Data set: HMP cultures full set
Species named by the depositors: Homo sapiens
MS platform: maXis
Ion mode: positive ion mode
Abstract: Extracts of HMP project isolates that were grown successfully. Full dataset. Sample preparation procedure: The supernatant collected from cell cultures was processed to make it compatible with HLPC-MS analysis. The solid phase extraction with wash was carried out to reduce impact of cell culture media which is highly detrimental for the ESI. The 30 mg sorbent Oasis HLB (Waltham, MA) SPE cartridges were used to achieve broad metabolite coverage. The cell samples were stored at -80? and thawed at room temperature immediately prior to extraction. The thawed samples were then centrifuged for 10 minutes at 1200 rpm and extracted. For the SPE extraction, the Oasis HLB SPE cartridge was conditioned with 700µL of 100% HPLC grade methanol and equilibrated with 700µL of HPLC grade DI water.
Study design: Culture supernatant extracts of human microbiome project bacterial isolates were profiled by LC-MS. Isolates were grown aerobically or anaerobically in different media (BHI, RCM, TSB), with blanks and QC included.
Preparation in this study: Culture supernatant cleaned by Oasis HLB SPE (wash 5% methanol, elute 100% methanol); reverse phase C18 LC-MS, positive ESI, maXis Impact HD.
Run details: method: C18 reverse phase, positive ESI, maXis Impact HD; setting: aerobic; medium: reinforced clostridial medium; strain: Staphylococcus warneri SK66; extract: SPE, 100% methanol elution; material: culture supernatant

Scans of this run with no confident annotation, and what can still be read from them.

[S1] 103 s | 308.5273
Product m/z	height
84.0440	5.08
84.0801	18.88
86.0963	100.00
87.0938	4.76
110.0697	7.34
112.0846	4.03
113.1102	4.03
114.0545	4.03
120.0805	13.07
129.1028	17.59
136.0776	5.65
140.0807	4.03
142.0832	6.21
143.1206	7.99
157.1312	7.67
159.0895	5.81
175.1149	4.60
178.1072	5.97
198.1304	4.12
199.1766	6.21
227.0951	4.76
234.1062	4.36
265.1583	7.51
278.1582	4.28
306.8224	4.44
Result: Small ions: 86.0963 C5H12N+, 84.0801 C5H10N+, 84.0440 C4H6NO+. Possible markers: 86.0963 (leucine or isoleucine immonium), 84.0801 (lysine or pipecolate immonium). No confident formula. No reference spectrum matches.

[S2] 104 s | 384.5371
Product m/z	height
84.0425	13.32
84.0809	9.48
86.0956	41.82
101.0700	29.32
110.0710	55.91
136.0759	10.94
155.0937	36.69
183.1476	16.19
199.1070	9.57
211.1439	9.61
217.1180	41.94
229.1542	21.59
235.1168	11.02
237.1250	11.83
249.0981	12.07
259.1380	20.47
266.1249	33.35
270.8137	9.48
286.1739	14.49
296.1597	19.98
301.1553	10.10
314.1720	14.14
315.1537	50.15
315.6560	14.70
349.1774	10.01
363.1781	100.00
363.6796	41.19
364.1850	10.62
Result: Small ions: 110.0710 C5H8N3+, 86.0956 C5H12N+, 84.0809 C5H10N+. Possible markers: 110.0710 (histidine immonium), 86.0956 (leucine or isoleucine immonium). No confident formula. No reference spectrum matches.

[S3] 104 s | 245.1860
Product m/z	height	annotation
84.0807	10.19	C5H10N+ loss of C7H15NO3
86.0965	100.00	C5H12N+ loss of C7H13NO3
100.0742	4.75
120.0806	18.62
130.0633	6.90
132.1006	5.67	C6H14NO2+ loss of C6H11NO
198.1272	5.29
245.1846	16.93	C12H25N2O3+ precursor
Result: Likely formula C12H24N2O3 ([M+H]+, ion C12H25N2O3+). Class: Carboxylic acids and derivatives. A better scan would help confirm this. (p = 0.86).
Candidates for C12H24N2O3 [M+H]+, with the chance of each: Leucylleucine, CC(C)CC(N)C(=O)NC(CC(C)C)C(=O)O: 0.22; H-Leu-Ile-OH, CCC(C)C(NC(=O)C(N)CC(C)C)C(=O)O: 0.09; H-Ile-Leu-OH, CCC(C)C(N)C(=O)NC(CC(C)C)C(=O)O: 0.03; none of these: 0.66

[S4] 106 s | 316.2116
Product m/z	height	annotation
81.0690	5.97	C6H9+
84.0803	5.90	C5H10N+
102.0908	73.10	C5H12NO+
103.0931	3.31
115.0376	3.39
123.1158	17.30	C9H15+ loss of C7H15NO5
128.1059	3.16	C7H14NO+ loss of C9H16O4
159.1123	3.92
171.0988	3.42
184.1697	4.09	C11H22NO+ loss of C5H8O4
316.2110	100.00	C16H30NO5+ precursor
Result: Likely formula C16H29NO5 ([M+H]+, ion C16H30NO5+). Class: Fatty Acyls. (p = 0.90).
Candidates for C16H29NO5 [M+H]+, with the chance of each: COC(=O)CCC(=O)OCCN1C(C)(C)CC(O)CC1(C)C: 0.11; CC1(C)CC(OC(=O)CCCC(=O)O)CC(C)(C)N1CCO (in silico): 0.03; COC(=O)CCC(=O)OC1CC(C)(C)N(CCO)C(C)(C)C1 (in silico): 0.03; none of these: 0.83

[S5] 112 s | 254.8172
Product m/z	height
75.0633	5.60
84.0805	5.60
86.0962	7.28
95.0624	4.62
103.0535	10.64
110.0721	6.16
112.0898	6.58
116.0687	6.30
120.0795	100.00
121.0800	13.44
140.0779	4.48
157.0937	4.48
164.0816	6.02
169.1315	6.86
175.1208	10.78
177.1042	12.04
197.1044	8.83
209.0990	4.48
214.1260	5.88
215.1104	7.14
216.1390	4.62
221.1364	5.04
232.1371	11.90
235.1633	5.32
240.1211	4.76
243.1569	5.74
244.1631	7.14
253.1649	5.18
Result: No confident formula. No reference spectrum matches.

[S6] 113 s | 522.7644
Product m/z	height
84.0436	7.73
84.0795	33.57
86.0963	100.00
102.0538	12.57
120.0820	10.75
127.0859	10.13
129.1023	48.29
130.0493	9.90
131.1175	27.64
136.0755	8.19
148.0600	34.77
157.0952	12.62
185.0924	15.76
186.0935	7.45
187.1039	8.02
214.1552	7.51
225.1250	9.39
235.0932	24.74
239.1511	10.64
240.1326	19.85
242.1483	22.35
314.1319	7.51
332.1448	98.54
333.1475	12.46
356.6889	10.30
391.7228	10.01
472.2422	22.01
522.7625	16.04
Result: Small ions: 148.0600 C5H10NO4+, 136.0755 C8H10NO+, 131.1175 C6H15N2O+, 130.0493 C5H8NO3+, 129.1023 C6H13N2O+, 127.0859 C6H11N2O+, 86.0963 C5H12N+, 84.0436 C4H6NO+. Possible markers: 86.0963 (leucine or isoleucine immonium). No confident formula. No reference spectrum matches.

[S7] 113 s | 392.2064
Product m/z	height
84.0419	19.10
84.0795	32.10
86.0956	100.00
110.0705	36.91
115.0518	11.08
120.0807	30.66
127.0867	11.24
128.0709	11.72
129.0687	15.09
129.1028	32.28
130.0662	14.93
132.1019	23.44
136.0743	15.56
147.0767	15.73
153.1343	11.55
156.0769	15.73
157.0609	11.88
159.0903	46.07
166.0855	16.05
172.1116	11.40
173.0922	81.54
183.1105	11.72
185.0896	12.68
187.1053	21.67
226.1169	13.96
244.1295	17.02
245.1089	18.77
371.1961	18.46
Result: Ion formula probably C21H30NO6+.

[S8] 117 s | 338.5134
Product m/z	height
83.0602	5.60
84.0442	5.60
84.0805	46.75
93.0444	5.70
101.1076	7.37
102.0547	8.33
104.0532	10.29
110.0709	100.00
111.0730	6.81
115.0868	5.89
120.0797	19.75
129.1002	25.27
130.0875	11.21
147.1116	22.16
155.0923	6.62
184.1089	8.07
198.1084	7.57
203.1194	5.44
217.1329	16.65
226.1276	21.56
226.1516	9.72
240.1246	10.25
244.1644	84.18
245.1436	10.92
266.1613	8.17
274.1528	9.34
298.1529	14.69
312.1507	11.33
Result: Small ions: 110.0709 C5H8N3+, 102.0547 C4H8NO2+, 93.0444 C5H5N2+, 84.0805 C5H10N+, 84.0442 C4H6NO+, 83.0602 C4H7N2+. Possible markers: 110.0709 (histidine immonium), 84.0805 (lysine or pipecolate immonium). No confident formula. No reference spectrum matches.

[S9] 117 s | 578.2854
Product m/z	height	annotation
110.0704	9.69	C5H8N3+
120.0473	76.86	C4H10NOS+
130.0855	11.16	C6H12NO2+
148.0423	40.38	C5H10NO2S+
155.0884	6.97	C9H15S+
175.1063	7.57	C7H15N2O3+
185.0918	19.89	C8H13N2O3+
203.1023	9.60	C8H15N2O4+
217.1199	8.13
229.1545	100.00	C11H21N2O3+
230.1555	11.40
266.1245	9.74	C11H16N5O3+
312.1924	9.83
314.1705	44.92	C14H24N3O5+
315.1744	7.67
332.1275	35.25	C15H24O6S+•
350.1383	87.70
351.1413	16.89
358.1789	7.12	C16H28N3O4S+
376.1890	77.93	C16H30N3O5S+
377.1917	13.00
419.7207	11.43
420.2201	7.80
514.2847	16.16	C23H40N5O8+ loss of CH4OS
560.2758	11.98
575.2825	12.78
576.2977	22.12
578.2863	53.91	C24H44N5O9S+ precursor
Result: Likely formula C24H43N5O9S ([M+H]+, ion C24H44N5O9S+). (p = 0.84).
Candidates for C24H43N5O9S [M+H]+, with the chance of each: CC(C)CC(NC(=O)C1CCCN1C(=O)C(CCS(C)=O)NC(=O)C(NC(=O)C(N)C(C)O)C(C)O)C(=O)O (in silico): 0.07; CCC(C)C(NC(=O)C1CCCN1C(=O)C(CCS(C)=O)NC(=O)C(NC(=O)C(N)C(C)O)C(C)O)C(=O)O (in silico): 0.03; none of these: 0.90

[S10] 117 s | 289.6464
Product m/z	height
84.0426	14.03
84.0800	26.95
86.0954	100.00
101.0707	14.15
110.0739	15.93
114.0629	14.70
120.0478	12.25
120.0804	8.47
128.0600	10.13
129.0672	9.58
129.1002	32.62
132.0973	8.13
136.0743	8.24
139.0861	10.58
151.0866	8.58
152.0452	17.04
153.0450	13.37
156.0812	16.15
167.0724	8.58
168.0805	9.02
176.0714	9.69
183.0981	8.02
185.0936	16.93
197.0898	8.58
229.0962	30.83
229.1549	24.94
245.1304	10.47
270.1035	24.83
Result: Small ions: 84.0800 C5H10N+. Possible markers: 84.0800 (lysine or pipecolate immonium). No confident formula. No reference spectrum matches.

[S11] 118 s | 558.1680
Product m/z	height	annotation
120.0801	100.00
122.0271	29.42	C3H8NO2S+
129.0689	14.39	C10H9+
129.1004	12.08
130.0661	16.91
171.0747	13.76	C5H9N5O2+•
195.0268	27.73	C7H5N3O4+•
221.1292	38.23
240.0948	16.17	C6H18N5OS2+
256.0716	16.60
267.0828	11.35
269.0963	38.33	C8H17N2O8+
272.0667	12.61
290.0800	38.96
306.0547	12.08
348.0657	11.24	C17H16O6S+•
370.1438	11.77
393.0909	12.82
411.1032	68.90	C18H23N2O5S2+ loss of C4H9N3O3
457.1735	15.12	C19H29N4O7S+ loss of C3H3NOS
512.1616	12.50	C21H30N5O6S2+ loss of CH2O2
513.1528	16.08
522.1426	20.37
530.1747	25.73
540.1562	63.23	C22H30N5O7S2+ loss of H2O
541.1572	19.64
542.1592	12.50
558.1662	90.43	C22H32N5O8S2+ precursor
Result: Likely formula C22H31N5O8S2 ([M+H]+, ion C22H32N5O8S2+). (p = 0.83)

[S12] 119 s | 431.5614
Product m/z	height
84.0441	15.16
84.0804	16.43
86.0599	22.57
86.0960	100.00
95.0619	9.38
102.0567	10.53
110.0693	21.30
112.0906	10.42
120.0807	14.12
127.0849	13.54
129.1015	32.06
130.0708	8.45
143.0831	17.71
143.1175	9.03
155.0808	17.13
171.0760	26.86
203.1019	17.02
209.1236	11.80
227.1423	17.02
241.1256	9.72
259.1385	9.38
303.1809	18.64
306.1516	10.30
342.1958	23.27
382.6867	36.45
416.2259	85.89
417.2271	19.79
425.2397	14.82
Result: Small ions: 171.0760 C7H11N2O3+, 155.0808 C7H11N2O2+, 143.1175 C7H15N2O+, 129.1015 C6H13N2O+, 86.0960 C5H12N+, 86.0599 C4H8NO+, 84.0804 C5H10N+, 84.0441 C4H6NO+. Possible markers: 86.0960 (leucine or isoleucine immonium), 84.0804 (lysine or pipecolate immonium), 84.0441 (glutamate or glutamine fragment). No confident formula. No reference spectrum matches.

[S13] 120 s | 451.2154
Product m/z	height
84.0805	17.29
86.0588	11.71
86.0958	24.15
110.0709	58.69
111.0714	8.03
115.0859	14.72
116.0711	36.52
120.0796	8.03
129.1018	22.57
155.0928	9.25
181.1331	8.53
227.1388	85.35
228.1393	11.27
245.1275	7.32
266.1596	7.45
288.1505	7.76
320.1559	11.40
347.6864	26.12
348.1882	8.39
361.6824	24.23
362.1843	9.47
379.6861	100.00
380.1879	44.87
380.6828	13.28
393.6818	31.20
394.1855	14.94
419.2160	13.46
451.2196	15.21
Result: Small ions: 129.1018 C6H13N2O+, 115.0859 C5H11N2O+, 110.0709 C5H8N3+, 86.0958 C5H12N+, 84.0805 C5H10N+. Possible markers: 110.0709 (histidine immonium), 86.0958 (leucine or isoleucine immonium), 84.0805 (lysine or pipecolate immonium). No confident formula. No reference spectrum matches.

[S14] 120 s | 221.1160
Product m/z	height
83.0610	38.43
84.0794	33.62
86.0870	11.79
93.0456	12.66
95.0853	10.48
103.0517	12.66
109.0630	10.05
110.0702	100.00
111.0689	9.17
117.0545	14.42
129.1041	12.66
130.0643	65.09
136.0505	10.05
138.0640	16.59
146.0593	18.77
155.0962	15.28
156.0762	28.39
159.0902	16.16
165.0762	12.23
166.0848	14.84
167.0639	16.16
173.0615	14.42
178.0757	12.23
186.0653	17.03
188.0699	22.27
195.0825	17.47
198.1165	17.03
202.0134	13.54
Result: Small ions: 156.0762 C6H10N3O2+, 117.0545 C5H9O3+, 95.0853 C7H11+. No confident formula. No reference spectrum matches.

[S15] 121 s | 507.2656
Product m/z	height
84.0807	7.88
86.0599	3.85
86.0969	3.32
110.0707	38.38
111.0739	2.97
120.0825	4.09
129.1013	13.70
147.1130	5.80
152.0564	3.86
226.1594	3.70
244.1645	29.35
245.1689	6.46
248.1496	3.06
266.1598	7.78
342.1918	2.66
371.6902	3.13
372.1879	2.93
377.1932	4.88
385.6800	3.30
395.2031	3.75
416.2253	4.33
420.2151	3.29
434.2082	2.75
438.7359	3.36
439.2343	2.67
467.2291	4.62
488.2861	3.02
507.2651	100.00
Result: Small ions: 110.0707 C5H8N3+, 86.0599 C4H8NO+, 84.0807 C5H10N+. Possible markers: 110.0707 (histidine immonium), 84.0807 (lysine or pipecolate immonium). No confident formula. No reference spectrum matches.

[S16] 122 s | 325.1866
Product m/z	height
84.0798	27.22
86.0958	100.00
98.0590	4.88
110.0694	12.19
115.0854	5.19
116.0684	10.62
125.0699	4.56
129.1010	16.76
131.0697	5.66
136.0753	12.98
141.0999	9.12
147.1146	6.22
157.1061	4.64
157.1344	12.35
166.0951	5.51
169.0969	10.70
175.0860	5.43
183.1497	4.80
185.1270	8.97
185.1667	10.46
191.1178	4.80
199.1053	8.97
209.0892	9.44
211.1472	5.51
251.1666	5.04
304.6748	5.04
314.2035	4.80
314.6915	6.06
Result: Small ions: 169.0969 C8H13N2O2+, 136.0753 C8H10NO+, 131.0697 C6H11O3+, 86.0958 C5H12N+. Possible markers: 86.0958 (leucine or isoleucine immonium). No confident formula. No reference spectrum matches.

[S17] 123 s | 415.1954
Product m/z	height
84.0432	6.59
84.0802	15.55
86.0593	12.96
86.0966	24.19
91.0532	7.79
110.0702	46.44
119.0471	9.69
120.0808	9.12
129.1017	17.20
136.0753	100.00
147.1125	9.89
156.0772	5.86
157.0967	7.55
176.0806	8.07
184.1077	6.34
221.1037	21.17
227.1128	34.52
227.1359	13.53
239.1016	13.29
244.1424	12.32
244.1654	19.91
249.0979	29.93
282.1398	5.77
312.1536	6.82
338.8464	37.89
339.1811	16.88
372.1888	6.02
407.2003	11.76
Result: Small ions: 157.0967 C7H13N2O2+, 147.1125 C6H15N2O2+, 136.0753 C8H10NO+, 129.1017 C6H13N2O+, 86.0966 C5H12N+, 86.0593 C4H8NO+, 84.0802 C5H10N+. Possible markers: 136.0753 (tyrosine immonium), 86.0966 (leucine or isoleucine immonium), 84.0802 (lysine or pipecolate immonium). No confident formula. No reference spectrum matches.

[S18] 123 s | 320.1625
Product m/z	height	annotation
84.0444	12.54	C4H6NO+
84.0809	32.28	C5H10N+
86.0959	26.37	C5H12N+
102.0544	15.80	C4H8NO2+
110.0703	39.28	C5H8N3+
112.0864	11.45	C5H10N3+
113.0714	6.41	C5H9N2O+
114.0652	6.41	C4H8N3O+
115.0854	6.02	C5H11N2O+
120.0797	35.55
127.0858	100.00	C6H11N2O+ loss of C7H15NO3S
128.0682	6.41
129.1022	15.60	C6H13N2O+ loss of C7H13NO3S
143.1124	7.31
145.0858	8.19	C7H13O3+ loss of C6H13N3OS
155.0818	62.40	C7H11N2O2+ loss of C6H15NO2S
156.0814	6.71
159.0845	7.01
166.0578	6.51
166.0903	11.94
173.0907	11.25	C7H13N2O3+ loss of C6H13NOS
186.1307	8.49	C10H20NS+ loss of C3H6N2O4
195.1108	6.91
263.1386	47.09
264.1329	8.19
300.1416	5.73
303.1351	6.02
320.1592	19.35	C13H26N3O4S+ precursor
Result: Likely formula C13H25N3O4S ([M+H]+, ion C13H26N3O4S+). A better scan would help confirm this. (p = 0.74)

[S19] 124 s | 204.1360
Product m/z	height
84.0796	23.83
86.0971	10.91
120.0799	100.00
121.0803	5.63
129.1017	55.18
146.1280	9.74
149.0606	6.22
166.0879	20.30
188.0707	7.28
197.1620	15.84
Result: No confident formula. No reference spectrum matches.
